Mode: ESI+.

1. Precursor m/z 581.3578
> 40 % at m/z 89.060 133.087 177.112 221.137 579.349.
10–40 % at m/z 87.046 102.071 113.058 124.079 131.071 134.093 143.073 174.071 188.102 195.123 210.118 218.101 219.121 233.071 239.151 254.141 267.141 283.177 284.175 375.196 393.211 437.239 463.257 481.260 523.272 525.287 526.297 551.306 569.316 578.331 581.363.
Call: Fragments with one fitting formula: 131.071 C6H11O3+, 89.060 C4H9O2+. Commonly read as 89.060 (polyethylene glycol unit), though other structures fit. Elutes at 4.5 min.

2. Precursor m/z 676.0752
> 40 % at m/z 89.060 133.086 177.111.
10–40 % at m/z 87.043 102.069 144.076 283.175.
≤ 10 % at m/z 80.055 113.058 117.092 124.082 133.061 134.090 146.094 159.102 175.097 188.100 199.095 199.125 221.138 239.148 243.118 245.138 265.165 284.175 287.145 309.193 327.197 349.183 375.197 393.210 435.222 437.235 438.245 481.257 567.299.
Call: Fragments with one fitting formula: 144.076 C5H10N3O2+, 89.060 C4H9O2+, 87.043 C4H7O2+. Commonly read as 89.060 (polyethylene glycol unit), though other structures fit. Elutes at 4.5 min.

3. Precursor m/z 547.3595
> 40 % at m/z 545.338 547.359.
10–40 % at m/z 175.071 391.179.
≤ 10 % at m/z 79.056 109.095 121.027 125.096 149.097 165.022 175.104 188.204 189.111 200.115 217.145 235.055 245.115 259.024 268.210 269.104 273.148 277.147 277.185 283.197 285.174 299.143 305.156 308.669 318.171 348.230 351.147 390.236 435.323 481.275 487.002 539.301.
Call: Fragments with one fitting formula: 149.097 C10H13O+. Elutes at 5.4 min.

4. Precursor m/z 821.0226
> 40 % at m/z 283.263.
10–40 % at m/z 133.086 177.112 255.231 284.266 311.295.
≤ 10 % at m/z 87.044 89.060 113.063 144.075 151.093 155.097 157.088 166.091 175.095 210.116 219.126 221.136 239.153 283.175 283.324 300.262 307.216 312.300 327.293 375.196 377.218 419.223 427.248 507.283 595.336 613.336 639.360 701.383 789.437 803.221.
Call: Fragments with one fitting formula: 89.060 C4H9O2+, 87.044 C4H7O2+. Elutes at 6.8 min.

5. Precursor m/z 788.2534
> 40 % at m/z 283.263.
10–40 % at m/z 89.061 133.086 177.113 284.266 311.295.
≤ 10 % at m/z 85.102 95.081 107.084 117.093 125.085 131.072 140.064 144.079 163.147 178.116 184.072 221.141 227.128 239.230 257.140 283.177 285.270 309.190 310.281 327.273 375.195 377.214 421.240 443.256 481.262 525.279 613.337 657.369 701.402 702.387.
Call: Fragments with one fitting formula: 89.061 C4H9O2+. Elutes at 6.8 min.

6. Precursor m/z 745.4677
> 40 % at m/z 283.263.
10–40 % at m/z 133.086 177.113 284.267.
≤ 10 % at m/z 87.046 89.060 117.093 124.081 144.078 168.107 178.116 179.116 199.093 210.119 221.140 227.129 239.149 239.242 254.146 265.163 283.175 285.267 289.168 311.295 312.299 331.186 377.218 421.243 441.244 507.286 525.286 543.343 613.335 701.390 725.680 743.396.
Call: Fragments with one fitting formula: 89.060 C4H9O2+. Elutes at 6.8 min.

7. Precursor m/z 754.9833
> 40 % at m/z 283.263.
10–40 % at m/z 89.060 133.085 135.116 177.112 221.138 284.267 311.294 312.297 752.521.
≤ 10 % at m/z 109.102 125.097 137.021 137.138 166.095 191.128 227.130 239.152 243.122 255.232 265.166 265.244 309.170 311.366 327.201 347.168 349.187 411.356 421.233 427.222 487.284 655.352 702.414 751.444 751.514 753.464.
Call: Fragments with one fitting formula: 135.116 C10H15+, 89.060 C4H9O2+. Commonly read as 89.060 (polyethylene glycol unit), though other structures fit. Elutes at 6.8 min.

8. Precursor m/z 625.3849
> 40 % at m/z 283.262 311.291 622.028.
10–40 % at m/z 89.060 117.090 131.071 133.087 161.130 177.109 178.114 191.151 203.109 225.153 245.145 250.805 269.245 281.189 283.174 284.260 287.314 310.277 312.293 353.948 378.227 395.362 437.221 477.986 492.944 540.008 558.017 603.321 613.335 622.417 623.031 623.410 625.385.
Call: Fragments with one fitting formula: 89.060 C4H9O2+. Commonly read as 89.060 (polyethylene glycol unit), though other structures fit. Elutes at 6.9 min.

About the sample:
Organism: Homo sapiens
Mass spectrometer: maXis
Study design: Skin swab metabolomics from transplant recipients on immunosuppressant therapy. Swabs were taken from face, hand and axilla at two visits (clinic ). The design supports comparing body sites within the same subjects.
Side: Right
Extract: methanol 100%
Treatment: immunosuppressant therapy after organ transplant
Material: face skin swab
Clinical group: transplant recipients, chronic illness
Time: lab visit
Method: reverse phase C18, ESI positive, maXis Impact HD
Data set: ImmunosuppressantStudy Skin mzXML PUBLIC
